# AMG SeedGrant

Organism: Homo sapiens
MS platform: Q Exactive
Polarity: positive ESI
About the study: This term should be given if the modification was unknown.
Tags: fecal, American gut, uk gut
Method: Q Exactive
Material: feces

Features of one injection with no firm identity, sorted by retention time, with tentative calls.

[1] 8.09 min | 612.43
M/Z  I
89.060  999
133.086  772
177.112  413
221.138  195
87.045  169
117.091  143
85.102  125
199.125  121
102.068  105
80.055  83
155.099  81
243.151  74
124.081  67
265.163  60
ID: Small ions: 133.086 C6H13O3+, 89.060 C4H9O2+, 87.045 C4H7O2+. Commonly read as 133.086 (polyethylene glycol unit), 89.060 (polyethylene glycol unit), though other structures fit.

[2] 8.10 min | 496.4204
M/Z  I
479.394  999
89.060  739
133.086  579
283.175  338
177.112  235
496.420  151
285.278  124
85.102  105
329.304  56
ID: Small ions: 133.086 C6H13O3+, 89.060 C4H9O2+, 85.102 C6H13+. Commonly read as 133.086 (polyethylene glycol unit), 89.060 (polyethylene glycol unit), though other structures fit.

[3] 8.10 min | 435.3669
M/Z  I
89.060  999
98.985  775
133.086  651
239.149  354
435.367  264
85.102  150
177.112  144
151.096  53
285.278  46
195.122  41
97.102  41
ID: Small ions: 133.086 C6H13O3+, 89.060 C4H9O2+, 85.102 C6H13+. Commonly read as 133.086 (polyethylene glycol unit), 89.060 (polyethylene glycol unit), though other structures fit.

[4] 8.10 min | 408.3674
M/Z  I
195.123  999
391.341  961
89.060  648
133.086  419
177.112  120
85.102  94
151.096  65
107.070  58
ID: Small ions: 133.086 C6H13O3+, 89.060 C4H9O2+, 85.102 C6H13+. Commonly read as 133.086 (polyethylene glycol unit), 89.060 (polyethylene glycol unit), though other structures fit.

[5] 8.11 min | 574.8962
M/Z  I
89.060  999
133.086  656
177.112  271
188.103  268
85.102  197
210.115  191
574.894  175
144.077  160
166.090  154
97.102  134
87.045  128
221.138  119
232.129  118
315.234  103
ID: Small ions: 133.086 C6H13O3+, 89.060 C4H9O2+, 85.102 C6H13+. Commonly read as 133.086 (polyethylene glycol unit), 89.060 (polyethylene glycol unit), though other structures fit.

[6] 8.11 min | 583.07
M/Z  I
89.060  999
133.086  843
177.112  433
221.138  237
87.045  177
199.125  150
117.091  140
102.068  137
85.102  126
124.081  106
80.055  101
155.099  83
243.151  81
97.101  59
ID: Small ions: 133.086 C6H13O3+, 89.060 C4H9O2+, 87.045 C4H7O2+. Commonly read as 133.086 (polyethylene glycol unit), 89.060 (polyethylene glycol unit), though other structures fit.

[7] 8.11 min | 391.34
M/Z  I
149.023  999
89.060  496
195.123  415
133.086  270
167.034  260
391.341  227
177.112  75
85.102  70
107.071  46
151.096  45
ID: Small ions: 133.086 C6H13O3+, 89.060 C4H9O2+, 85.102 C6H13+. Commonly read as 133.086 (polyethylene glycol unit), 89.060 (polyethylene glycol unit), though other structures fit.

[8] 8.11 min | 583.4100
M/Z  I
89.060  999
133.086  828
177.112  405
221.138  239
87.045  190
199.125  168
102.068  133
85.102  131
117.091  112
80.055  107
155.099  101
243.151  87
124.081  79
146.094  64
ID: Small ions: 133.086 C6H13O3+, 89.060 C4H9O2+, 87.045 C4H7O2+. Commonly read as 133.086 (polyethylene glycol unit), 89.060 (polyethylene glycol unit), though other structures fit.

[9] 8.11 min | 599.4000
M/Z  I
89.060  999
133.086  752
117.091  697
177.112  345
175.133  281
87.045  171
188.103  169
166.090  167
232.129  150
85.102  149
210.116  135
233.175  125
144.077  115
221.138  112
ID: Small ions: 133.086 C6H13O3+, 117.091 C6H13O2+, 89.060 C4H9O2+. Commonly read as 133.086 (polyethylene glycol unit), 89.060 (polyethylene glycol unit), though other structures fit.

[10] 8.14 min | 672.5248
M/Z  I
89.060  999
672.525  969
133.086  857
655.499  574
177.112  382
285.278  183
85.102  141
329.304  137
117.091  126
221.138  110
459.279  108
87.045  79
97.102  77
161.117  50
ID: Small ions: 133.086 C6H13O3+, 89.060 C4H9O2+, 85.102 C6H13+. Commonly read as 133.086 (polyethylene glycol unit), 89.060 (polyethylene glycol unit), though other structures fit.

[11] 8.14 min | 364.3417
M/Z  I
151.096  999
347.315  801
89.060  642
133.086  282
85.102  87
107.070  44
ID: Small ions: 133.086 C6H13O3+, 89.060 C4H9O2+, 85.102 C6H13+. Commonly read as 133.086 (polyethylene glycol unit), 89.060 (polyethylene glycol unit), though other structures fit.

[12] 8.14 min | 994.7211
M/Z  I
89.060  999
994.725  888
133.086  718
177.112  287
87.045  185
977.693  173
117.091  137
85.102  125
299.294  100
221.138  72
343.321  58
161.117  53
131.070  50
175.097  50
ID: Small ions: 133.086 C6H13O3+, 89.060 C4H9O2+, 87.045 C4H7O2+. Commonly read as 133.086 (polyethylene glycol unit), 89.060 (polyethylene glycol unit), though other structures fit.

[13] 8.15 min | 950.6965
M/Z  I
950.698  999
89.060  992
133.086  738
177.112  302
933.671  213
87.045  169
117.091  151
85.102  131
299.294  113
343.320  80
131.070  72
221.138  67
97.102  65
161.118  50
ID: Small ions: 133.086 C6H13O3+, 89.060 C4H9O2+, 87.045 C4H7O2+. Commonly read as 133.086 (polyethylene glycol unit), 89.060 (polyethylene glycol unit), though other structures fit.

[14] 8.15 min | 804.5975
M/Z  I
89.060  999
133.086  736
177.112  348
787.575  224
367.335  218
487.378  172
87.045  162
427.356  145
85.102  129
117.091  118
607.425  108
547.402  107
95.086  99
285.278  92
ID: Small ions: 133.086 C6H13O3+, 89.060 C4H9O2+, 87.045 C4H7O2+. Commonly read as 133.086 (polyethylene glycol unit), 89.060 (polyethylene glycol unit), though other structures fit.

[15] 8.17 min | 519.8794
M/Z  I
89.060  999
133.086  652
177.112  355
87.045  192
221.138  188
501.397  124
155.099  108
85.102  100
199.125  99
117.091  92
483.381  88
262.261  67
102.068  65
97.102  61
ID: Small ions: 133.086 C6H13O3+, 89.060 C4H9O2+, 87.045 C4H7O2+. Commonly read as 133.086 (polyethylene glycol unit), 89.060 (polyethylene glycol unit), though other structures fit.

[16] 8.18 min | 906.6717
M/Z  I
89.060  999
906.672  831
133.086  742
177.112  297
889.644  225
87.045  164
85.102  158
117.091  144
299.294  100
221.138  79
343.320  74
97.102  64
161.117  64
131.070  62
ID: Small ions: 133.086 C6H13O3+, 89.060 C4H9O2+, 87.045 C4H7O2+. Commonly read as 133.086 (polyethylene glycol unit), 89.060 (polyethylene glycol unit), though other structures fit.

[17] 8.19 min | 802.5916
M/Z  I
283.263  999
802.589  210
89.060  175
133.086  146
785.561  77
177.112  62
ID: Small ions: 133.086 C6H13O3+, 89.060 C4H9O2+. Commonly read as 89.060 (polyethylene glycol unit), though other structures fit.

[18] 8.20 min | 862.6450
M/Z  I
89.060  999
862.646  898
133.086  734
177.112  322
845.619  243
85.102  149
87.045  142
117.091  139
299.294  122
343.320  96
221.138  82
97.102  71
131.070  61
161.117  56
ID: Small ions: 133.086 C6H13O3+, 89.060 C4H9O2+, 85.102 C6H13+. Commonly read as 133.086 (polyethylene glycol unit), 89.060 (polyethylene glycol unit), though other structures fit.

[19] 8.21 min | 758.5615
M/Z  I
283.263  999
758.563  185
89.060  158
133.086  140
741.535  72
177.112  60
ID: Small ions: 133.086 C6H13O3+, 89.060 C4H9O2+. Commonly read as 89.060 (polyethylene glycol unit), though other structures fit.

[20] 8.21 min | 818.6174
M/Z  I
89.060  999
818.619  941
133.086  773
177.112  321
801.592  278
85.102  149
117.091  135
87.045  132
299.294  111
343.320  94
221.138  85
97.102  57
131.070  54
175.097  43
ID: Small ions: 133.086 C6H13O3+, 89.060 C4H9O2+, 85.102 C6H13+. Commonly read as 133.086 (polyethylene glycol unit), 89.060 (polyethylene glycol unit), though other structures fit.

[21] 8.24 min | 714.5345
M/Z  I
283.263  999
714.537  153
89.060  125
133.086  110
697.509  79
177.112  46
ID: Small ions: 133.086 C6H13O3+, 89.060 C4H9O2+.

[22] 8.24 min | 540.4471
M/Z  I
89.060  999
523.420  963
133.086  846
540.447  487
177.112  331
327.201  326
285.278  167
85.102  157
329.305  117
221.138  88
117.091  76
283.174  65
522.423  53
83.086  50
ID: Small ions: 133.086 C6H13O3+, 89.060 C4H9O2+, 85.102 C6H13+. Commonly read as 133.086 (polyethylene glycol unit), 89.060 (polyethylene glycol unit), though other structures fit.

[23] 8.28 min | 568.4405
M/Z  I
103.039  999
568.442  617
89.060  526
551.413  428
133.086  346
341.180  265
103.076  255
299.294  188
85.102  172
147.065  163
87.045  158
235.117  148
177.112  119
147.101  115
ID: Small ions: 133.086 C6H13O3+, 103.039 C4H7O3+, 89.060 C4H9O2+. Commonly read as 133.086 (polyethylene glycol unit), 89.060 (polyethylene glycol unit), though other structures fit.

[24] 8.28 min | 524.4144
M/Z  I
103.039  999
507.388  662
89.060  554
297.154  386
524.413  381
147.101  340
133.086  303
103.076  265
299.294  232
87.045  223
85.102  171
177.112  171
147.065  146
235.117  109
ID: Small ions: 147.101 C7H15O3+, 103.039 C4H7O3+, 89.060 C4H9O2+. Commonly read as 89.060 (polyethylene glycol unit), though other structures fit.

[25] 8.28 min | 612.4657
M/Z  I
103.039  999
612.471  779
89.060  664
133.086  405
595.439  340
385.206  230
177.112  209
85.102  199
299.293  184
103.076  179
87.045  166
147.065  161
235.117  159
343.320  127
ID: Small ions: 133.086 C6H13O3+, 103.039 C4H7O3+, 89.060 C4H9O2+. Commonly read as 133.086 (polyethylene glycol unit), 89.060 (polyethylene glycol unit), though other structures fit.

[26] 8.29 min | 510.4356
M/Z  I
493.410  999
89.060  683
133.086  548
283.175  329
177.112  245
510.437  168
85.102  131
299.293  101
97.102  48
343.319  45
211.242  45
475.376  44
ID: Small ions: 133.086 C6H13O3+, 89.060 C4H9O2+, 85.102 C6H13+. Commonly read as 133.086 (polyethylene glycol unit), 89.060 (polyethylene glycol unit), though other structures fit.

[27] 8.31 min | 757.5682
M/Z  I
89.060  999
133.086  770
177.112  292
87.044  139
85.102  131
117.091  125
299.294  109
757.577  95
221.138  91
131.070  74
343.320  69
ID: Small ions: 133.086 C6H13O3+, 89.060 C4H9O2+, 87.044 C4H7O2+. Commonly read as 133.086 (polyethylene glycol unit), 89.060 (polyethylene glycol unit), though other structures fit.

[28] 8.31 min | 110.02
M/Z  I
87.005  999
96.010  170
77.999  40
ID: Reads as magnesium adduct ion (MgC2H4N3O+).

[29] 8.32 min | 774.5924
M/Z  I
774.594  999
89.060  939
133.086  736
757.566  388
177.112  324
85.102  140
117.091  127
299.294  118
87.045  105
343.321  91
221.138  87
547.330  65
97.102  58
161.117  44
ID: Small ions: 133.086 C6H13O3+, 89.060 C4H9O2+, 85.102 C6H13+. Commonly read as 133.086 (polyethylene glycol unit), 89.060 (polyethylene glycol unit), though other structures fit.
